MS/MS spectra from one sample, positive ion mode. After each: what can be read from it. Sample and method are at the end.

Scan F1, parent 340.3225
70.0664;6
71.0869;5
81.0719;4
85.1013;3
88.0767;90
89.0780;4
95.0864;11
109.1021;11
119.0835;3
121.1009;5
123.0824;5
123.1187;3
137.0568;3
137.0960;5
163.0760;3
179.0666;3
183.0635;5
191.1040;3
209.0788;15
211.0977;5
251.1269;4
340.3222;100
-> Ion formula probably C21H42NO2+. A better scan would help confirm this. (p = 0.80). Retention 9.1 min.
Assigned peaks: 70.0664 C4H8N+; 88.0767 C4H10NO+; 95.0864 C7H11+; 109.1021 C8H13+; 121.1009 C9H13+; 137.0960 C9H13O+; 340.3222 precursor

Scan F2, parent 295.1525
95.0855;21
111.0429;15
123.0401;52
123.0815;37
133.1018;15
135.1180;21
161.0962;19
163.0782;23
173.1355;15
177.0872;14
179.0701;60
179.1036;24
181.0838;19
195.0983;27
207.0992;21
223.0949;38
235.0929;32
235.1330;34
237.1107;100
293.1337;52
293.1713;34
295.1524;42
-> Precursor loses C2H4O2 to 235.1330. Fragments with one fitting formula: 135.1180 C10H15+, 133.1018 C10H13+, 123.0815 C8H11O+, 95.0855 C7H11+. Retention 9.3 min.

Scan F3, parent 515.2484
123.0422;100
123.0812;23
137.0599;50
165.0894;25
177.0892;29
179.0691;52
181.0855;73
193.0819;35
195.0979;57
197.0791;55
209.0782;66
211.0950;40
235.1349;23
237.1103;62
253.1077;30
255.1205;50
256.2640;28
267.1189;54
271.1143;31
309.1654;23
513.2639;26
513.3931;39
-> Ion formula probably C23H40NaO11+. A better scan would help confirm this. (p = 0.73). Retention 9.4 min.
Assigned peaks: 123.0812 C8H11O+; 165.0894 C8H14NaO2+; 177.0892 C9H14NaO2+; 179.0691 C8H12NaO3+; 197.0791 C8H14NaO4+; 211.0950 C9H16NaO4+; 237.1103 C11H18NaO4+; 253.1077 C13H17O5+; 255.1205 C11H20NaO5+; 267.1189 C21H15+

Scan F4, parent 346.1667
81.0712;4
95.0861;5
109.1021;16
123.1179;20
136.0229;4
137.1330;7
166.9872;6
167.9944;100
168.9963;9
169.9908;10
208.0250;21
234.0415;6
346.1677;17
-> Ion formula probably C19H24NO5+. This spectrum alone may not be enough to confirm it. (p = 0.62). Retention 9.6 min.
Assigned peaks: 81.0712 C6H9+; 95.0861 C7H11+; 109.1021 C8H13+; 123.1179 C9H15+; 137.1330 C10H17+; 208.0250 C9H6NO5+; 234.0415 C11H8NO5+; 346.1677 precursor

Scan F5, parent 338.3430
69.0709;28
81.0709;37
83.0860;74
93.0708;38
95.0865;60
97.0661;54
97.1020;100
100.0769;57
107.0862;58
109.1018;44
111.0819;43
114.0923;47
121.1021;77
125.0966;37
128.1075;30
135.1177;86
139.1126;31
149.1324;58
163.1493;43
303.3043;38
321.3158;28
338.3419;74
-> Ion C22H44NO+, likely [M+H]+ of C22H43NO; structure open. (p = 0.97). Retention 9.7 min.
Assigned peaks: 69.0709 C5H9+; 81.0709 C6H9+; 83.0860 C6H11+; 93.0708 C7H9+; 95.0865 C7H11+; 97.0661 C6H9O+; 97.1020 C7H13+; 100.0769 C5H10NO+; 107.0862 C8H11+; 109.1018 C8H13+; 114.0923 C6H12NO+; 121.1021 C9H13+; 125.0966 C8H13O+; 128.1075 C7H14NO+; 135.1177 C10H15+; 139.1126 C9H15O+; 149.1324 C11H17+; 163.1493 C12H19+; 321.3158 C22H41O+; 338.3419 precursor

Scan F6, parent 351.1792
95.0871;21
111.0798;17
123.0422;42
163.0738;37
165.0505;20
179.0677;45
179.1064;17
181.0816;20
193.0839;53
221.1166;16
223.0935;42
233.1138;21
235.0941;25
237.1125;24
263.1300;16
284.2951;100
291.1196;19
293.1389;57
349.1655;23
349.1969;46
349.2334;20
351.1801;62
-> Ion formula probably C17H28NaO6+. A better scan would help confirm this. Retention 9.9 min.

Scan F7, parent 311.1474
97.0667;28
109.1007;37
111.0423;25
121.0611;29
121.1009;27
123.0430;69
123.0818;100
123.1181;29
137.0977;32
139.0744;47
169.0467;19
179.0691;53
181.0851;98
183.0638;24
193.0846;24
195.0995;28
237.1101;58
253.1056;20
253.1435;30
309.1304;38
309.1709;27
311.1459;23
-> Ion formula probably C14H24NaO6+. A better scan would help confirm this. (p = 0.83). Retention 10.0 min.
Assigned peaks: 109.1007 C8H13+; 111.0423 C4H8NaO2+; 121.1009 C9H13+; 123.0818 C8H11O+; 123.1181 C9H15+; 139.0744 C6H12NaO2+; 179.0691 C8H12NaO3+; 181.0851 C8H14NaO3+; 183.0638 C7H12NaO4+; 193.0846 C9H14NaO3+; 195.0995 C9H16NaO3+; 237.1101 C11H18NaO4+; 253.1056 C11H18NaO5+; 253.1435 C14H21O4+; 311.1459 precursor

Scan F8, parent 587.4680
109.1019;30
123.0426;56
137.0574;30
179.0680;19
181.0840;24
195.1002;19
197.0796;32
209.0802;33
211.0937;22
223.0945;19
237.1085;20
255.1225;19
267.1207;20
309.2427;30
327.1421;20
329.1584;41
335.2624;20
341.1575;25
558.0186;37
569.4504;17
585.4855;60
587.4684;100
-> Composition C37H63O5+; not identified further. A better scan would help confirm this. Retention 10.0 min.

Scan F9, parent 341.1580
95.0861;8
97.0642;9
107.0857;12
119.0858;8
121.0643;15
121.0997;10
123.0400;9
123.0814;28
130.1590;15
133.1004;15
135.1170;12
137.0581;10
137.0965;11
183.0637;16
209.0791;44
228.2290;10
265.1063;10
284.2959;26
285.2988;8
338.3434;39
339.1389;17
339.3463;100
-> Ion formula probably C15H26NaO7+. This ion alone may not settle the call. Retention 10.0 min.

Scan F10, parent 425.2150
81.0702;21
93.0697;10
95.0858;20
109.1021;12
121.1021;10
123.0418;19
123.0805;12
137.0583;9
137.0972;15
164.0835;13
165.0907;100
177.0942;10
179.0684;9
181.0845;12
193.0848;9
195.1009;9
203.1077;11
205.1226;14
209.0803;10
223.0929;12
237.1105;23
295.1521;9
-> Ion C20H34NaO8+, likely [M+Na]+ of C20H34O8; structure open. A better scan would help confirm this. (p = 0.81). Retention 10.0 min.
Assigned peaks: 81.0702 C6H9+; 93.0697 C7H9+; 95.0858 C7H11+; 109.1021 C8H13+; 121.1021 C9H13+; 123.0805 C8H11O+; 137.0972 C9H13O+; 164.0835 C10H12O2+•; 165.0907 C10H13O2+; 179.0684 C8H12NaO3+; 181.0845 C8H14NaO3+; 193.0848 C9H14NaO3+; 195.1009 C9H16NaO3+; 203.1077 C13H15O2+; 205.1226 C13H17O2+; 237.1105 C11H18NaO4+; 295.1521 C14H24NaO5+

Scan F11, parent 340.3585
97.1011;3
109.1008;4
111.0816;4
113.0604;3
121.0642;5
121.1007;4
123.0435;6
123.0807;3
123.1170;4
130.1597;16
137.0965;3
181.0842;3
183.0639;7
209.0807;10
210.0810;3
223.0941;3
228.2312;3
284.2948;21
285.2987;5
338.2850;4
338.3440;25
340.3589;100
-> Ion C22H46NO+, likely [M+H]+ of C22H45NO; structure open. Retention 10.0 min.

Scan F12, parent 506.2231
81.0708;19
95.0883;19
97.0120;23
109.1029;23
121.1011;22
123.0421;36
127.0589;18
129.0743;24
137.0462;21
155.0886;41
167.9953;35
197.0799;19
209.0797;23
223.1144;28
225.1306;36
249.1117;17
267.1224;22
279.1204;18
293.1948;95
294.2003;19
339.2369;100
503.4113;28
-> Fragments with one fitting formula: 121.1011 C9H13+, 81.0708 C6H9+. Retention 10.1 min.

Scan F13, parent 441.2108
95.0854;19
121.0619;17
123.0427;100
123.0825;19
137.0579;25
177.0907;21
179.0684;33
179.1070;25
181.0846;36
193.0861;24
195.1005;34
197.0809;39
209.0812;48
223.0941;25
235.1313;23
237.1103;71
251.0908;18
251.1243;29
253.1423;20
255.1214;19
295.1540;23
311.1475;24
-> Ion formula probably C20H34NaO9+. A better scan would help confirm this. (p = 0.76). Retention 10.1 min.
Assigned peaks: 95.0854 C7H11+; 121.0619 C6H10NaO+; 177.0907 C11H13O2+; 179.0684 C8H12NaO3+; 179.1070 C11H15O2+; 181.0846 C8H14NaO3+; 193.0861 C11H13O3+; 195.1005 C9H16NaO3+; 197.0809 C10H13O4+; 223.0941 C10H16NaO4+; 235.1313 C12H20NaO3+; 237.1103 C11H18NaO4+; 251.0908 C11H16NaO5+; 253.1423 C12H22NaO4+; 255.1214 C11H20NaO5+; 295.1540 C14H24NaO5+; 311.1475 C14H24NaO6+

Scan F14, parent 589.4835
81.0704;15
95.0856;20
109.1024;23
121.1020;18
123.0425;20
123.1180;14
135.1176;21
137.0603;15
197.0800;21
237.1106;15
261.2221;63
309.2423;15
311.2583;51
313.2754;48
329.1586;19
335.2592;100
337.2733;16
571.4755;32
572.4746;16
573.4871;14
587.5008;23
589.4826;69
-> Ion C37H65O5+, likely [M+H]+ of C37H64O5; structure open. Class: Glycerolipids. (p = 0.97). Retention 10.3 min.
Assigned peaks: 81.0704 C6H9+; 95.0856 C7H11+; 109.1024 C8H13+; 121.1020 C9H13+; 123.1180 C9H15+; 135.1176 C10H15+; 261.2221 C18H29O+; 311.2583 C19H35O3+; 313.2754 C19H37O3+; 335.2592 C21H35O3+; 571.4755 C37H63O4+; 589.4826 precursor

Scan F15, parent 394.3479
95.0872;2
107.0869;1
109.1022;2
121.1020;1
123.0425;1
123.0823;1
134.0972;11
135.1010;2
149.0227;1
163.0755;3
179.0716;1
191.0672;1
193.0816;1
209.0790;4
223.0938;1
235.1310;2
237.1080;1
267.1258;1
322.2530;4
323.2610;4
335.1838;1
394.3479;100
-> Tentatively DODPA, CC(C)(C)CC(C)(C)c1ccc(Nc2ccc(C(C)(C)CC(C)(C)C)cc2)cc1 (C28H43N, [M+H]+). Class: Benzene and substituted derivatives. (p = 0.65). Retention 10.4 min.
Ranked candidates for C28H43N [M+H]+: DODPA, CC(C)(C)CC(C)(C)c1ccc(Nc2ccc(C(C)(C)CC(C)(C)C)cc2)cc1: 65%; CCCCCC(C)(C)c1ccc(Nc2ccc(C(C)(C)CCCCC)cc2)cc1: 5%; other: 30%
Assigned peaks: 107.0869 C8H11+; 109.1022 C8H13+; 121.1020 C9H13+; 134.0972 C9H12N+; 322.2530 C23H32N+; 323.2610 C23H33N+•; 394.3479 precursor

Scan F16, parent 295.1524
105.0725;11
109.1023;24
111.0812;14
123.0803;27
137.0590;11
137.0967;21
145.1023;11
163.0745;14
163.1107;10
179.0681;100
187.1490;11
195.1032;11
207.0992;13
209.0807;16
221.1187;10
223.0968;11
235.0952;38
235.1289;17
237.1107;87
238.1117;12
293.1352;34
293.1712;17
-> Precursor loses C5H8O4 to 163.1107. Fragments with one fitting formula: 145.1023 C11H13+, 137.0967 C9H13O+, 111.0812 C7H11O+. Retention 10.4 min.

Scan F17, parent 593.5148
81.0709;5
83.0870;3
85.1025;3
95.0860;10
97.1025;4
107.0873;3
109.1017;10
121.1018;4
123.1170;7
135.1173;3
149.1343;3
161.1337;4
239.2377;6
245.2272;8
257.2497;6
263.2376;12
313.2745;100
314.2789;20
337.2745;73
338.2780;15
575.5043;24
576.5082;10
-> Ion formula probably C37H69O5+. Retention 10.5 min.
Assigned peaks: 81.0709 C6H9+; 95.0860 C7H11+; 97.1025 C7H13+; 109.1017 C8H13+; 121.1018 C9H13+; 123.1170 C9H15+; 161.1337 C12H17+; 239.2377 C16H31O+; 245.2272 C18H29+; 263.2376 C18H31O+; 313.2745 C19H37O3+; 337.2745 C21H37O3+; 575.5043 C37H67O4+

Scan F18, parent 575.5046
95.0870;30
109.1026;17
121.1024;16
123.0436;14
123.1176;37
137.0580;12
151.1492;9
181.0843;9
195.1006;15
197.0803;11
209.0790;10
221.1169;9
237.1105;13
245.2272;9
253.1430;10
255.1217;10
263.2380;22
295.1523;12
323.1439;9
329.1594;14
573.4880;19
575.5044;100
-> Composition C37H67O4+; not identified further. Retention 10.5 min.

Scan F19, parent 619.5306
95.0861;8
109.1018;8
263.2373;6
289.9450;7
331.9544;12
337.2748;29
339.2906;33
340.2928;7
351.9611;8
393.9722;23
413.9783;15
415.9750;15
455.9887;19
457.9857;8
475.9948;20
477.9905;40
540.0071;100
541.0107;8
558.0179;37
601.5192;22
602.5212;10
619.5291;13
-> Ion formula probably C39H71O5+. Some main peaks are unassigned, so the spectrum may be mixed. Retention 10.5 min.

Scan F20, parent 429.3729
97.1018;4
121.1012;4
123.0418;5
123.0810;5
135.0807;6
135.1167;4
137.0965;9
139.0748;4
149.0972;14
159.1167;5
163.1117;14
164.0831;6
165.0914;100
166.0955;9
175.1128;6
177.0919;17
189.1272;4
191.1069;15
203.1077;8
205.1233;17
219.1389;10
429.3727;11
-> Ion C29H49O2+, likely [M+H]+ of C29H48O2; structure open. (p = 0.82). Retention 10.7 min.
Ranked candidates for C29H48O2 [M+H]+: C=C(C)CCCC(C)CCCC(C)CCCC1(C)CCc2c(C)c(O)c(C)c(C)c2O1: 30%; Cc1c(C)c2c(c(C)c1O)CCC(C)(CCCC(C)CCCC(C)CCC1CC1C)O2: 5%; other: 65%
Assigned peaks: 121.1012 C9H13+; 123.0810 C8H11O+; 135.0807 C9H11O+; 137.0965 C9H13O+; 149.0972 C10H13O+; 159.1167 C12H15+; 163.1117 C11H15O+; 165.0914 C10H13O2+; 175.1128 C12H15O+; 177.0919 C11H13O2+; 189.1272 C13H17O+; 191.1069 C12H15O2+; 203.1077 C13H15O2+; 205.1233 C13H17O2+; 219.1389 C14H19O2+; 429.3727 precursor

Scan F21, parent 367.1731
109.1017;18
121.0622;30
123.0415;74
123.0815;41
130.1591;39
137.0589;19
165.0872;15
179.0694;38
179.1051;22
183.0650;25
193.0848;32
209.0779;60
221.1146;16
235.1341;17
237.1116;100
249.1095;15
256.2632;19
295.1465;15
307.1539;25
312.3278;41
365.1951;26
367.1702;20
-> Ion formula probably C17H28NaO7+. A better scan would help confirm this. (p = 0.75). Retention 10.7 min.
Assigned peaks: 109.1017 C8H13+; 121.0622 C6H10NaO+; 123.0815 C8H11O+; 179.0694 C8H12NaO3+; 179.1051 C9H16NaO2+; 183.0650 C9H11O4+; 193.0848 C9H14NaO3+; 235.1341 C14H19O3+; 237.1116 C11H18NaO4+; 307.1539 C15H24NaO5+; 367.1702 precursor

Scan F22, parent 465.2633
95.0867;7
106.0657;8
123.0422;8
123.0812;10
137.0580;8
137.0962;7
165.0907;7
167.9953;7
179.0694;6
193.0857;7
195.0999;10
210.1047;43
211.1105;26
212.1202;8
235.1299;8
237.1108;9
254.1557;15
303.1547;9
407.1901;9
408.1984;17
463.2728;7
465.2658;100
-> Fragments with one fitting formula: 123.0812 C8H11O+, 106.0657 C7H8N+. Retention 10.7 min.

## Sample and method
Source given for the study: food metagenome
Instrument: maXis
Preparation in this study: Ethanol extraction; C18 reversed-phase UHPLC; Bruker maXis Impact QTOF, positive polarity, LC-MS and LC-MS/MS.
Sample metadata: material: food; food: Plantain; extract: ethanol; method: C18 RP-UHPLC, maXis Impact, positive mode; setting: Amazon food
Dataset: UrbanizationGradient Foods
